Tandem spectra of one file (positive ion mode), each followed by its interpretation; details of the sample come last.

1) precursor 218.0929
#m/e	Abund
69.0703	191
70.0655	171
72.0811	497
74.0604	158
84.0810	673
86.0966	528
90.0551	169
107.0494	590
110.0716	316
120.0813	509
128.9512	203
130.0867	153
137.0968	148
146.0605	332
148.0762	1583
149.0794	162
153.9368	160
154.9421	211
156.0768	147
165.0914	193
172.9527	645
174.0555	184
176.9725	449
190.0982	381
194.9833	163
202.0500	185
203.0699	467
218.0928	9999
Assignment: Tentative composition C11H12N3O2+. This spectrum alone may not be enough to confirm it. RT = 85 s.
Candidates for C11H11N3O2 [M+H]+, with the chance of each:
CN1C(=N)NC(=O)C1=Cc1ccc(O)cc1: 0.45
other: 0.55
Fragment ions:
69.0703 C5H9+ loss of C6H3N3O2
70.0655 C4H8N+ loss of C7H4N2O2
74.0604 C3H8NO+ loss of C8H4N2O
90.0551 C3H8NO2+ loss of C8H4N2
107.0494 C7H7O+ loss of C4H5N3O
110.0716 C5H8N3+ loss of C6H4O2
120.0813 C8H10N+ loss of C3H2N2O2
146.0605 C9H8NO+ loss of C2H4N2O
148.0762 C9H10NO+ loss of C2H2N2O
174.0555 C10H8NO2+ loss of CH4N2
190.0982 C10H12N3O+ loss of CO
203.0699 C10H9N3O2+•
218.0928 C11H12N3O2+ precursor

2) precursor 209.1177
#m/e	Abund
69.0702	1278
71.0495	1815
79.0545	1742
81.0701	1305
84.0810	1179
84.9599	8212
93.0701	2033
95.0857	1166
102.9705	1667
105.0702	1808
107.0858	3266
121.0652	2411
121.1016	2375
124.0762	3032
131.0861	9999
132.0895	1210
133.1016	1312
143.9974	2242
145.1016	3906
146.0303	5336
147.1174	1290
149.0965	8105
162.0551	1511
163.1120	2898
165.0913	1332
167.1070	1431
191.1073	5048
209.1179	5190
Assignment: Losses from the precursor: H2O to 191.1073, CH2O2 to 163.1120, C2H4O2 to 149.0965, CH2O2 + H2O to 145.1016. By mass alone: 163.1120 C11H15O+, 149.0965 C10H13O+, 147.1174 C11H15+, 145.1016 C11H13+, 133.1016 C10H13+, 131.0861 C10H11+, 121.1016 C9H13+, 121.0652 C8H9O+, 107.0858 C8H11+, 105.0702 C8H9+, 95.0857 C7H11+, 93.0701 C7H9+, 84.0810 C5H10N+, 81.0701 C6H9+, 79.0545 C6H7+, 71.0495 C4H7O+, 69.0702 C5H9+. No formula scored well. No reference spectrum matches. RT = 127 s

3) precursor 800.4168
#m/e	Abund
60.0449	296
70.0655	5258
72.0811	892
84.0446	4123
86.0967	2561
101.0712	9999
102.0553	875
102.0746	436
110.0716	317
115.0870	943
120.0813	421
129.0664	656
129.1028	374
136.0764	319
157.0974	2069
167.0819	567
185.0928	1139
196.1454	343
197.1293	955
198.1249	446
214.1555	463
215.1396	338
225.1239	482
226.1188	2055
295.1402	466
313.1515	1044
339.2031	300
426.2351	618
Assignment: C34H58N9O13+; most likely C34H57N9O13 as [M+H]+. No structure assigned. RT = 140 s.
Fragment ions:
70.0655 C4H8N+
72.0811 C4H10N+
84.0446 C4H6NO+
86.0967 C5H12N+
101.0712 C4H9N2O+
102.0553 C4H8NO2+
115.0870 C5H11N2O+
120.0813 C8H10N+
129.0664 C5H9N2O2+
157.0974 C7H13N2O2+
167.0819 C8H11N2O2+
185.0928 C8H13N2O3+
197.1293 C10H17N2O2+
198.1249 C9H16N3O2+
214.1555 C10H20N3O2+
225.1239 C11H17N2O3+
226.1188 C10H16N3O3+
313.1515 C13H21N4O5+

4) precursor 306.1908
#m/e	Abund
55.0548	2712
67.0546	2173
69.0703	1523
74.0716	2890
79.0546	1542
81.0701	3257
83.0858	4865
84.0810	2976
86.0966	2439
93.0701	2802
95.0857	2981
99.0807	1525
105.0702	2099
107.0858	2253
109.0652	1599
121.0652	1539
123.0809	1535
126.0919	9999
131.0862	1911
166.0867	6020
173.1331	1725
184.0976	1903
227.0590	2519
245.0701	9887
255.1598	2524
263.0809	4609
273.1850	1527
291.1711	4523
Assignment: Tentative composition C14H28NO6+. This spectrum alone may not be enough to confirm it. RT = 162 s.
Fragment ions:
55.0548 C4H7+
67.0546 C5H7+
69.0703 C5H9+
79.0546 C6H7+
81.0701 C6H9+
83.0858 C6H11+
84.0810 C5H10N+
86.0966 C5H12N+
93.0701 C7H9+
95.0857 C7H11+
99.0807 C6H11O+
105.0702 C8H9+
107.0858 C8H11+ loss of C6H17NO6
109.0652 C7H9O+ loss of C7H19NO5
121.0652 C8H9O+ loss of C6H19NO5
123.0809 C8H11O+ loss of C6H17NO5
126.0919 C7H12NO+ loss of C7H16O5
131.0862 C10H11+ loss of C4H17NO6
166.0867 C9H12NO2+ loss of C5H16O4
173.1331 C13H17+ loss of CH11NO6

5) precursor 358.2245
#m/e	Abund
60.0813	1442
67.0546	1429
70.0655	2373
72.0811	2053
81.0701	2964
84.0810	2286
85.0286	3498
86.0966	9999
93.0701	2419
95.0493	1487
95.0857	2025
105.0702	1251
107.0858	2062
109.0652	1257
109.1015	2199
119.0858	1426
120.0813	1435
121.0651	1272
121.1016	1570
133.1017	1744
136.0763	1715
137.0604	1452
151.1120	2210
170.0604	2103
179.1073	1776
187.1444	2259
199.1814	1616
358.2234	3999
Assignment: By mass alone: 151.1120 C10H15O+, 137.0604 C8H9O2+, 136.0763 C8H10NO+, 133.1017 C10H13+, 121.1016 C9H13+, 121.0651 C8H9O+, 120.0813 C8H10N+, 119.0858 C9H11+, 109.1015 C8H13+, 109.0652 C7H9O+, 107.0858 C8H11+, 105.0702 C8H9+, 95.0857 C7H11+, 95.0493 C6H7O+, 93.0701 C7H9+, 86.0966 C5H12N+, 85.0286 C4H5O2+, 84.0810 C5H10N+, 81.0701 C6H9+, 72.0811 C4H10N+, 70.0655 C4H8N+, 67.0546 C5H7+, 60.0813 C3H10N+. No formula scored well. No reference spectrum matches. RT = 163 s

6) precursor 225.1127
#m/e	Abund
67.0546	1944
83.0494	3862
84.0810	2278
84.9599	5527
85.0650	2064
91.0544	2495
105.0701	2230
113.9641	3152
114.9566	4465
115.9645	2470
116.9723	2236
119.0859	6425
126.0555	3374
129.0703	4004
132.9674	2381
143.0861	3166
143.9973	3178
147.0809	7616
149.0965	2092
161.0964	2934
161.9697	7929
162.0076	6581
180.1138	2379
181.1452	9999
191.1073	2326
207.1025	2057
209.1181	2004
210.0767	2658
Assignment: Losses from the precursor: H2O to 207.1025, CH2O2 + H2O to 161.0964. By mass alone: 149.0965 C10H13O+, 119.0859 C9H11+, 105.0701 C8H9+, 91.0544 C7H7+, 85.0650 C5H9O+, 84.0810 C5H10N+, 83.0494 C5H7O+, 67.0546 C5H7+. No formula scored well. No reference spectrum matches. RT = 86 s

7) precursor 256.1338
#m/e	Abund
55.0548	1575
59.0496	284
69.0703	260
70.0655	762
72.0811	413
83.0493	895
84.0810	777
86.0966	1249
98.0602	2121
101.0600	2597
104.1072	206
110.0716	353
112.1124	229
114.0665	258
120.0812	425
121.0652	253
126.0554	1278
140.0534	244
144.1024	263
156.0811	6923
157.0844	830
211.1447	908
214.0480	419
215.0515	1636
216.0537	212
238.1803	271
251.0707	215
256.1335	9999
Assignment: C16H18NO2+; most likely C16H18NO2 as [M]+. No structure assigned. RT = 122 s.
Candidates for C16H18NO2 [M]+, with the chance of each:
O=C(O)CCCC[n+]1ccc(-c2ccccc2)cc1 (in silico): 0.20
other: 0.80
Fragment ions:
55.0548 C4H7+
59.0496 C3H7O+ loss of C13H11NO
70.0655 C4H8N+ loss of C12H10O2
72.0811 C4H10N+ loss of C12H8O2
83.0493 C5H7O+ loss of C11H11NO
84.0810 C5H10N+ loss of C11H8O2
86.0966 C5H12N+ loss of C11H6O2
98.0602 C5H8NO+ loss of C11H10O
101.0600 C5H9O2+ loss of C11H9N
120.0812 C8H10N+ loss of C8H8O2
126.0554 C6H8NO2+ loss of C10H10
156.0811 C11H10N+ loss of C5H8O2
256.1335 C16H18NO2+ precursor

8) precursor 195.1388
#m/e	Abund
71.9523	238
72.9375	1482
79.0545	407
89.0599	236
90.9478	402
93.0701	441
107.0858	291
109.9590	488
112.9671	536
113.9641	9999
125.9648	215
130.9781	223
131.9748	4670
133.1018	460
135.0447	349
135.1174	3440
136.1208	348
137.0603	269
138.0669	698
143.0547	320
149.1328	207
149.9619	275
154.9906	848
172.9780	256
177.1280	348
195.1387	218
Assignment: C12H19O2+; most likely C12H18O2 as [M+H]+. No structure assigned. Some main peaks are unassigned, so the spectrum may be mixed. RT = 133 s

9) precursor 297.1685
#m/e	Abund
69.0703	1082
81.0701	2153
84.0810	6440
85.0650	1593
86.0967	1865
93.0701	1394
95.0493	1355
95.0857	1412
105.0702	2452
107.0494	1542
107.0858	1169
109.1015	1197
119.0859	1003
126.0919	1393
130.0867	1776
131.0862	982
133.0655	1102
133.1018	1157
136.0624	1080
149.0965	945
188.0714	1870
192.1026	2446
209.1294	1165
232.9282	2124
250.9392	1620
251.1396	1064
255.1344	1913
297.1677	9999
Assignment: By mass alone: 149.0965 C10H13O+, 136.0624 C5H6N5+, 133.1018 C10H13+, 131.0862 C10H11+, 130.0867 C6H12NO2+, 126.0919 C7H12NO+, 119.0859 C9H11+, 109.1015 C8H13+, 107.0858 C8H11+, 107.0494 C7H7O+, 105.0702 C8H9+, 95.0857 C7H11+, 95.0493 C6H7O+, 93.0701 C7H9+, 86.0967 C5H12N+, 85.0650 C5H9O+, 84.0810 C5H10N+, 81.0701 C6H9+, 69.0703 C5H9+. No formula scored well. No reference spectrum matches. RT = 162 s

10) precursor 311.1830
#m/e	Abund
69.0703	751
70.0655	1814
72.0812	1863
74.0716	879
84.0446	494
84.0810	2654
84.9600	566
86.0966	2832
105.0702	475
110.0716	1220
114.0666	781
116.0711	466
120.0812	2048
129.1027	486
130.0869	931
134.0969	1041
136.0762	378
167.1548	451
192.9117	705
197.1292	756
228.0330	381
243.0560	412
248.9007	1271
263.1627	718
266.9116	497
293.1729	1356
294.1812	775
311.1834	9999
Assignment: Losses from the precursor: H2O to 293.1729. Ranked ion formulas (unconfirmed): C13H23N6O3+ (score 0.83, explains 84%). Under C13H23N6O3+: fragment formulas: 293.1729 C13H21N6O2+, 263.1627 C12H19N6O+, 197.1292 C10H17N2O2+, 167.1548 C10H19N2+, 136.0762 C8H10NO+, 134.0969 C9H12N+, 130.0869 C6H12NO2+, 129.1027 C6H13N2O+, 120.0812 C8H10N+, 116.0711 C5H10NO2+, 114.0666 C4H8N3O+, 110.0716 C5H8N3+, 105.0702 C8H9+, 86.0966 C5H12N+, 84.0810 C5H10N+, 84.0446 C4H6NO+, 72.0812 C4H10N+, 70.0655 C4H8N+, 69.0703 C5H9+. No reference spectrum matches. RT = 128 s

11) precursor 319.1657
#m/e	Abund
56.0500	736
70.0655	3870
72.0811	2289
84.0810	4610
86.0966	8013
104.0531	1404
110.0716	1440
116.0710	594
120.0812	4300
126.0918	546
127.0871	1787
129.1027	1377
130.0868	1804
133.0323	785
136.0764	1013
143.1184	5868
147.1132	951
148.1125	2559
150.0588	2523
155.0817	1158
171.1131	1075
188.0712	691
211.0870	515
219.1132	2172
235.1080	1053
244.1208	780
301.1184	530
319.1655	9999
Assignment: Tentative composition C17H23N2O4+. This spectrum alone may not be enough to confirm it. RT = 110 s.
Fragment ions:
56.0500 C3H6N+
70.0655 C4H8N+
72.0811 C4H10N+
84.0810 C5H10N+
86.0966 C5H12N+
116.0710 C5H10NO2+
120.0812 C8H10N+ loss of C9H13NO4
126.0918 C7H12NO+ loss of C10H11NO3
127.0871 C6H11N2O+ loss of C11H12O3
129.1027 C6H13N2O+ loss of C11H10O3
130.0868 C6H12NO2+ loss of C11H11NO2
136.0764 C8H10NO+ loss of C9H13NO3
143.1184 C7H15N2O+ loss of C10H8O3
147.1132 C6H15N2O2+ loss of C11H8O2
148.1125 C10H14N+ loss of C7H9NO4
155.0817 C7H11N2O2+ loss of C10H12O2
171.1131 C8H15N2O2+ loss of C9H8O2
188.0712 C11H10NO2+ loss of C6H13NO2
219.1132 C12H15N2O2+ loss of C5H8O2
235.1080 C12H15N2O3+ loss of C5H8O
319.1655 C17H23N2O4+ precursor

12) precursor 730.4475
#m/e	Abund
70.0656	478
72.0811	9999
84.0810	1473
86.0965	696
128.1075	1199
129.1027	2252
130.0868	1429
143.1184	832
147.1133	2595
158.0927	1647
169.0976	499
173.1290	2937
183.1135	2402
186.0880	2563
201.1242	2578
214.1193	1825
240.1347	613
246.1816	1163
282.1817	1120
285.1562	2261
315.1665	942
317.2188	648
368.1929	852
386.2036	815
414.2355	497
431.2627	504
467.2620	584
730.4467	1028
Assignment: By mass alone: 173.1290 C8H17N2O2+, 158.0927 C6H12N3O2+, 147.1133 C6H15N2O2+, 143.1184 C7H15N2O+, 130.0868 C6H12NO2+, 129.1027 C6H13N2O+, 128.1075 C7H14NO+, 86.0965 C5H12N+, 84.0810 C5H10N+, 72.0811 C4H10N+. No formula scored well. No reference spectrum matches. RT = 87 s

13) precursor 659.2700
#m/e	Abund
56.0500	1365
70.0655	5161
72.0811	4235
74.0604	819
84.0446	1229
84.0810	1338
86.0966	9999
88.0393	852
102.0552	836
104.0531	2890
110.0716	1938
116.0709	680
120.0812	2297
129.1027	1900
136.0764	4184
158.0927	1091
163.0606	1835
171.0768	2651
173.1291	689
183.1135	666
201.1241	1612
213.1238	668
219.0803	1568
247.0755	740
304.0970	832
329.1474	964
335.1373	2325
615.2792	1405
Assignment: Tentative composition C33H40N4NaO9+. Another ion of the same compound would help confirm this. RT = 156 s.
Fragment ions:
56.0500 C3H6N+
70.0655 C4H8N+
72.0811 C4H10N+
74.0604 C3H8NO+
84.0446 C4H6NO+
84.0810 C5H10N+
86.0966 C5H12N+
88.0393 C3H6NO2+
102.0552 C4H8NO2+
110.0716 C5H8N3+
116.0709 C5H10NO2+
120.0812 C8H10N+
129.1027 C6H13N2O+
136.0764 C8H10NO+
158.0927 C6H12N3O2+
163.0606 C6H11O5+
171.0768 C7H11N2O3+
173.1291 C8H17N2O2+
183.1135 C9H15N2O2+
201.1241 C9H17N2O3+
213.1238 C10H17N2O3+
219.0803 C16H11O+
247.0755 C17H11O2+
304.0970 C19H14NO3+
615.2792 C32H40N4NaO7+ loss of CO2

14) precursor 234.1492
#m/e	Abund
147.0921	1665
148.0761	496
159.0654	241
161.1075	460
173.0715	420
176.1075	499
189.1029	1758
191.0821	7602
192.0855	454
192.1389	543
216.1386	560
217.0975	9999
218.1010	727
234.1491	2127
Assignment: Composition C14H20NO2+; not identified further. A better scan would help confirm this. Some main peaks are unassigned, so the spectrum may be mixed. RT = 142 s

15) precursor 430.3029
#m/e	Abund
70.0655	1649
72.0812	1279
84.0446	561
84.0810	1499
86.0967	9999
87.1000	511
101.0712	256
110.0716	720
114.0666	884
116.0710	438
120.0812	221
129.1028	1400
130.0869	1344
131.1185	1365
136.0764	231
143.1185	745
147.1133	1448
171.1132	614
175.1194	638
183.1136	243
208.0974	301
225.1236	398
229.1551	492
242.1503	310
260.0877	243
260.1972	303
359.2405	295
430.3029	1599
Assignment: Tentatively CCC(C)C(N)C(=O)NC(C(=O)NC(C)C(=O)NC(CCCCN)C(=O)O)C(C)C or a related isomer (C20H39N5O5, [M+H]+). Class: Polypeptides. RT = 91 s.
Fragment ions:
70.0655 C4H8N+
72.0812 C4H10N+
84.0446 C4H6NO+
84.0810 C5H10N+
86.0967 C5H12N+
110.0716 C5H8N3+
114.0666 C4H8N3O+
116.0710 C5H10NO2+
129.1028 C6H13N2O+
130.0869 C6H12NO2+
131.1185 C6H15N2O+
143.1185 C7H15N2O+
147.1133 C6H15N2O2+
171.1132 C8H15N2O2+
175.1194 C6H15N4O2+
229.1551 C11H21N2O3+
430.3029 C20H40N5O5+ precursor

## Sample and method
Organism: Mus musculus
Acquired on: Q Exactive
Study design: Fecal samples from additional Ldlr-/- mice were collected over time to study how diet and intermittent hypoxia and hypercapnia affect the gut metabolome, especially microbial conjugated bile acids. The design is longitudinal with repeated fecal sampling per mouse.
Material: feces
Title: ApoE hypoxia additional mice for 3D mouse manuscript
Keywords: bile acids, murine
